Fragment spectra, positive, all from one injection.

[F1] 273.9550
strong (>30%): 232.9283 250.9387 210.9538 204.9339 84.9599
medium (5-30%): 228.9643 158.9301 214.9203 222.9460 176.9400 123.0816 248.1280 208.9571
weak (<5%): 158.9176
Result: Likely inorganic or metal-containing ion. It comes off at 183 s.

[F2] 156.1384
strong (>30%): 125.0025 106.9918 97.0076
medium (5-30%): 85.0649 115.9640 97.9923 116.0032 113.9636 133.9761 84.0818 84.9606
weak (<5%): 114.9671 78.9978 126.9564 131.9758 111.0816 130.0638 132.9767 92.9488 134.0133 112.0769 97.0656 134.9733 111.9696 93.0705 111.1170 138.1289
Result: Ion formula probably C9H18NO+. May be an in-source fragment. Some main peaks are unassigned, so the spectrum may be mixed. It comes off at 173 s.

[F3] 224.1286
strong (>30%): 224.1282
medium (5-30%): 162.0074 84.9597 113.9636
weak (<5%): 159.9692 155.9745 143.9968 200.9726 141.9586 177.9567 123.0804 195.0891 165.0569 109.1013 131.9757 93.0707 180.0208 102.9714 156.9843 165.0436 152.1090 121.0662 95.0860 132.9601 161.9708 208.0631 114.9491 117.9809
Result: Ion formula probably C12H18NO3+. The call may need more than this one scan. It comes off at 180 s.

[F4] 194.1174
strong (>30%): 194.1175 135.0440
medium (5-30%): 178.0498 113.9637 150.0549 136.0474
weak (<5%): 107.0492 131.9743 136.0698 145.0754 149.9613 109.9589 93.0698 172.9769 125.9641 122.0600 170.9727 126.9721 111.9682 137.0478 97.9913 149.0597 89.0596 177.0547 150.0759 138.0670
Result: Ion C11H16NO2+, likely [M+H]+ of C11H15NO2; structure open. It comes off at 174 s.
Assigned peaks: 107.0492 = C7H7O+; 135.0440 = C8H7O2+; 150.0549 = C8H8NO2+; 194.1175 = C11H16NO2+ (precursor)

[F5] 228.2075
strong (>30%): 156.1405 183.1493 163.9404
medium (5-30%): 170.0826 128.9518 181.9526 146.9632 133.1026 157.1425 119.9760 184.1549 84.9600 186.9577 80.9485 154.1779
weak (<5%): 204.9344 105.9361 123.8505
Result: Ion formula probably C12H26N3O+. The call may need more than this one scan. It comes off at 176 s.

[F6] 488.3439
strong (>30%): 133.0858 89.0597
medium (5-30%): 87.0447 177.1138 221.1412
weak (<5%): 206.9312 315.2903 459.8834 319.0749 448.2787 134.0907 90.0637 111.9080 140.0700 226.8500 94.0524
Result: Ion C22H50NO10+, likely [M+NH4]+ of C22H46O10; structure open. Class: Organooxygen compounds. It comes off at 177 s.
Assigned peaks: 87.0447 = C4H7O2+; 89.0597 = C4H9O2+; 133.0858 = C6H13O3+
Ranked candidates for C22H46O10 [M+NH4]+: CC(C)(C)OCCOCCOCCOCCOCCOCCOCCOCCOCCO: 0.34; CCCCOCCOCCOCCOCCOCCOCCOCCOCCOCCO: 0.13; CCC(C)OCCOCCOCCOCCOCCOCCOCCOCCOCCO: 0.07; CC(C)COCCOCCOCCOCCOCCOCCOCCOCCOCCO: 0.03; something else: 0.43

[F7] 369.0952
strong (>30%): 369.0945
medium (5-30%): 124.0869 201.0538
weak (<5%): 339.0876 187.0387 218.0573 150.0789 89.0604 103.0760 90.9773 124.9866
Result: The ion is C18H18NaO7+. This ion alone may not settle the call. It comes off at 181 s.

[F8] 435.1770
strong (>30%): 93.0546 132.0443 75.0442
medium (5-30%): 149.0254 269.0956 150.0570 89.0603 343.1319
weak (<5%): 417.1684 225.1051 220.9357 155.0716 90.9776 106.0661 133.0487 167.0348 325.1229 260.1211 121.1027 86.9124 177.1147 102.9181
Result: Ion C21H27N2O8+, likely [M+H]+ of C21H26N2O8; structure open. Class: Benzene and substituted derivatives. It comes off at 178 s.
Assigned peaks: 75.0442 = C3H7O2+; 89.0603 = C4H9O2+; 93.0546 = C3H9O3+; 132.0443 = C8H6NO+; 269.0956 = C20H13O+
Ranked candidates for C21H26N2O8 [M+H]+: O=C(Nc1ccc(Cc2ccc(NC(=O)OCC(O)CO)cc2)cc1)OCC(O)CO (in silico): 0.20; O=C(Nc1ccc(Cc2ccc(NC(=O)OC(CO)CO)cc2)cc1)OC(CO)CO: 0.03; something else: 0.77

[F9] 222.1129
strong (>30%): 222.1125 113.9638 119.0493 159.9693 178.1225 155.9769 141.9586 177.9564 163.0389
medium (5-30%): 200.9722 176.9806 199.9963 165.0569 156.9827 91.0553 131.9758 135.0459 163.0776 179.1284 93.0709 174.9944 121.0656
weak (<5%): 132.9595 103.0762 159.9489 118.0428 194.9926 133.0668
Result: Ion formula probably C12H16NO3+. Some main peaks are unassigned, so the spectrum may be mixed. It comes off at 169 s.

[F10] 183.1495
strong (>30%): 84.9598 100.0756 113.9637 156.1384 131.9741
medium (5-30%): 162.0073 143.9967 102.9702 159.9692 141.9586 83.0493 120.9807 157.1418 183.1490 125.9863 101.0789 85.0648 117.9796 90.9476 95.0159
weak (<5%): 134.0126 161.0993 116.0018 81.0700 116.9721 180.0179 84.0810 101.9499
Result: The ion is C10H19N2O+. This scan alone may not settle the call. Some main peaks are unassigned, so the spectrum may be mixed. It comes off at 178 s.

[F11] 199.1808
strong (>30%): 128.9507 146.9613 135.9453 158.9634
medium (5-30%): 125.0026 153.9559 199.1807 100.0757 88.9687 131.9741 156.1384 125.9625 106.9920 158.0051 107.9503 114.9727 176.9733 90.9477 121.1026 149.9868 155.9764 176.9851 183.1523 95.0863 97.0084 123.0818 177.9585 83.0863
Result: Ion formula probably C11H23N2O+. The call may need more than this one scan. Some main peaks are unassigned, so the spectrum may be mixed. It comes off at 170 s.

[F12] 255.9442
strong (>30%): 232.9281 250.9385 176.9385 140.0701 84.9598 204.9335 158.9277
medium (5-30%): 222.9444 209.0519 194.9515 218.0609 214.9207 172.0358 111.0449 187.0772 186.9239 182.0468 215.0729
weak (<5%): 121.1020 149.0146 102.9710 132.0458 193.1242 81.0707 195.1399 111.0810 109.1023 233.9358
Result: Likely inorganic or metal-containing ion. It comes off at 177 s.

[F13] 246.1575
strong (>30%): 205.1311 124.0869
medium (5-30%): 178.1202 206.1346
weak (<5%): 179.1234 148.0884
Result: Ion formula probably C12H21N3NaO+. This ion alone may not settle the call. It comes off at 174 s.
Assigned peaks: 124.0869 = C6H10N3+; 178.1202 = C9H17NNaO+; 205.1311 = C10H18N2NaO+

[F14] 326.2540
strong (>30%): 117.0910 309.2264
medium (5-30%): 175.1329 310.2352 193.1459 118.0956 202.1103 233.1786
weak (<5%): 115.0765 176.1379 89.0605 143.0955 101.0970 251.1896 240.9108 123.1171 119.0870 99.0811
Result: Tentatively PPG (5), CC(O)COC(C)COC(C)COC(C)COC(C)CO or a related isomer (C15H32O6, [M+NH4]+). It comes off at 168 s.
Assigned peaks: 117.0910 = C6H13O2+; 175.1329 = C9H19O3+; 309.2264 = C15H33O6+
Ranked candidates for C15H32O6 [M+NH4]+: PPG (5), CC(O)COC(C)COC(C)COC(C)COC(C)CO: 0.33; OCCCOCCCOCCCOCCCOCCCO: 0.22; CC(O)COCC(C)OCC(C)OCC(C)OCC(C)O (in silico): 0.06; CC(O)COC(C)COCC(C)OCC(C)OCC(C)O: 0.04; CC(O)COCC(C)OC(C)COCC(C)OC(C)CO: 0.03; something else: 0.32

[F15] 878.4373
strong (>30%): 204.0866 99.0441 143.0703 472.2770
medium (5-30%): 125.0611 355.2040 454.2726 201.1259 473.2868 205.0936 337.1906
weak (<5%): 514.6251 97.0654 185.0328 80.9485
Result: Low-mass fragments fit 143.0703 C7H11O3+, 99.0441 C5H7O2+. It comes off at 169 s.

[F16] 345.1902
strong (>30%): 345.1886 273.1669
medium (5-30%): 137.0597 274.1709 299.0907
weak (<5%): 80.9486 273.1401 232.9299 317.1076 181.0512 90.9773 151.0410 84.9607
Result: Ion C15H30NaO7+, likely [M+Na]+ of C15H30O7; structure open. It comes off at 174 s.
Assigned peaks: 137.0597 = C8H9O2+; 273.1669 = C12H26NaO5+; 345.1886 = C15H30NaO7+ (precursor)
Ranked candidates for C15H30O7 [M+Na]+: CCCCOCCOCCOCCOCCOCCC(=O)O: 0.48; CC(O)COC(C)COC(C)COC(C)COCCC(=O)O: 0.08; something else: 0.44

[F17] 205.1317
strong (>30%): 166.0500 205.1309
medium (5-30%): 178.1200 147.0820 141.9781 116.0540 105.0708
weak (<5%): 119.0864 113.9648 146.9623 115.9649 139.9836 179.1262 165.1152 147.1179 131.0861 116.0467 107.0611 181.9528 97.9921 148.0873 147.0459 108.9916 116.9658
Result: The ion is C10H18N2NaO+. This scan alone may not settle the call. Some main peaks are unassigned, so the spectrum may be mixed. It comes off at 179 s.

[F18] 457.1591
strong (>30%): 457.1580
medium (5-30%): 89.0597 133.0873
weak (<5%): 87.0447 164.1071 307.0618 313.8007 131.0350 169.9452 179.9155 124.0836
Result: Ion C21H26N2NaO8+, likely [M+Na]+ of C21H26N2O8; structure open. This ion alone may not settle the call. It comes off at 171 s.
Assigned peaks: 87.0447 = C4H7O2+; 89.0597 = C4H9O2+; 131.0350 = C6H6NNaO+•; 164.1071 = C10H14NO+; 457.1580 = C21H26N2NaO8+ (precursor)

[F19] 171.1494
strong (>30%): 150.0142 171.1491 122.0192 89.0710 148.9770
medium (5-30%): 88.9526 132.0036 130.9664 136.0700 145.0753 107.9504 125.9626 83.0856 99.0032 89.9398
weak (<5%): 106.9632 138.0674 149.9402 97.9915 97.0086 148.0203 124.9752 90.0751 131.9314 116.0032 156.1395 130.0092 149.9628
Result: Ion formula probably C9H19N2O+. The call may need more than this one scan. Some main peaks are unassigned, so the spectrum may be mixed. It comes off at 175 s.

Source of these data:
Organism or sample type: Zea mays with Bacillus subtilis
Instrument: Q-Exactive
Preparation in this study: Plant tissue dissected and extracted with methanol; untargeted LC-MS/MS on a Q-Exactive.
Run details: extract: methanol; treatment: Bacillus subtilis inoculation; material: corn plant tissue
Title: Corn-Bacillus Interaction V
